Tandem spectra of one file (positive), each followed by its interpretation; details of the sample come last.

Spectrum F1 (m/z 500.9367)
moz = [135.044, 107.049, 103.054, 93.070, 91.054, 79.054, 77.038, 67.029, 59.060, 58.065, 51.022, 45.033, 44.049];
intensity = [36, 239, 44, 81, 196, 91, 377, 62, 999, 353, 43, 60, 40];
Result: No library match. No formula scored well. Fragments with one fitting formula: 107.049 C7H7O+, 93.070 C7H9+, 91.054 C7H7+, 79.054 C6H7+, 77.038 C6H5+, 67.029 C3H3N2+, 59.060 C2H7N2+, 58.065 C3H8N+. Commonly read as 91.054 (benzyl or tropylium), though other structures fit. RT 251 s.

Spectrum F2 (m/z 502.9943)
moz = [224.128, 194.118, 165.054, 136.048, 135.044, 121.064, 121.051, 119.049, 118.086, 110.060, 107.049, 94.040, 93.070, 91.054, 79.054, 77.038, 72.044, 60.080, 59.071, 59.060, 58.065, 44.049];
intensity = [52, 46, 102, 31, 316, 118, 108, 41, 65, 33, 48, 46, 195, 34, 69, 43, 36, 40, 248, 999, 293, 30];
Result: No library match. No formula scored well. Fragments with one fitting formula: 118.086 C5H12NO2+, 93.070 C7H9+, 79.054 C6H7+, 59.060 C2H7N2+, 58.065 C3H8N+. RT 251 s.

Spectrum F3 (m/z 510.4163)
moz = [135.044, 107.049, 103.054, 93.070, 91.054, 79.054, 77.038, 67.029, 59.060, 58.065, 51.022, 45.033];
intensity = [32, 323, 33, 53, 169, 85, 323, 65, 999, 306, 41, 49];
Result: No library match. No formula scored well. Fragments with one fitting formula: 107.049 C7H7O+, 93.070 C7H9+, 91.054 C7H7+, 79.054 C6H7+, 77.038 C6H5+, 67.029 C3H3N2+, 59.060 C2H7N2+, 58.065 C3H8N+. Commonly read as 91.054 (benzyl or tropylium), though other structures fit. RT 255 s.

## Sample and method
Study organism: Water
Sample: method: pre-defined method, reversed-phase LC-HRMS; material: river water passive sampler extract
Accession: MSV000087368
